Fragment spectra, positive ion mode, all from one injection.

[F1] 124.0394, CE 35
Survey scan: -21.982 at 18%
  67.0545 ; intensité 8
  78.0342 ; intensité 9 [C5H4N+ (loss of CH2O2)]
  80.0497 ; intensité 24 [C5H6N+ (loss of CO2)]
  88.0455 ; intensité 6
  96.0447 ; intensité 25 [C5H6NO+ (loss of CO)]
  106.0043 ; intensité 7
  115.0860 ; intensité 6
  124.0398 ; intensité 100 [precursor]
Assignment: [M+H]+ of C6H5NO2; a weak lead is nicotinic acid, O=C(O)c1cccnc1 or something close to it. Class: Pyridines and derivatives. (p = 0.67). Elutes at 171 s.
Structure candidates for C6H5NO2 [M+H]+, most likely first: nicotinic acid, O=C(O)c1cccnc1: 0.43; none of these: 0.57

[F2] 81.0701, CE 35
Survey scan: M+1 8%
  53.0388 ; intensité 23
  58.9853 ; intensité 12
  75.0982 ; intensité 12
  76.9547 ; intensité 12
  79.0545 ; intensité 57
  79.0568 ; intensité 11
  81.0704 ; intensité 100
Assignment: The ion is C6H9+. This scan alone may not settle the call. Elutes at 171 s.

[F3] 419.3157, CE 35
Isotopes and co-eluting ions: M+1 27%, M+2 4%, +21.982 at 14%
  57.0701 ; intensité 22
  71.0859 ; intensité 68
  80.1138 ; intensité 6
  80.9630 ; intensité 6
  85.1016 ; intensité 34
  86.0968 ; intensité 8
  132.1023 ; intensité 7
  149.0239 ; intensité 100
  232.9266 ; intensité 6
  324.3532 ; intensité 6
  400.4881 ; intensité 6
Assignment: Formula candidates: C26H43O4+ (score 0.83, explains 62%). If right, neutral C26H42O4, [M+H]+. If C26H43O4+: assigned ions: 149.0239 C8H5O3+, 85.1016 C6H13+, 71.0859 C5H11+, 57.0701 C4H9+. Elutes at 172 s.

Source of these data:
Organism or sample type: Vibrio cholerae
Instrument: Thermo Fusion Orbitrap
Strain: N16961 background
Method: rp pos
Material: bacterial cells
Run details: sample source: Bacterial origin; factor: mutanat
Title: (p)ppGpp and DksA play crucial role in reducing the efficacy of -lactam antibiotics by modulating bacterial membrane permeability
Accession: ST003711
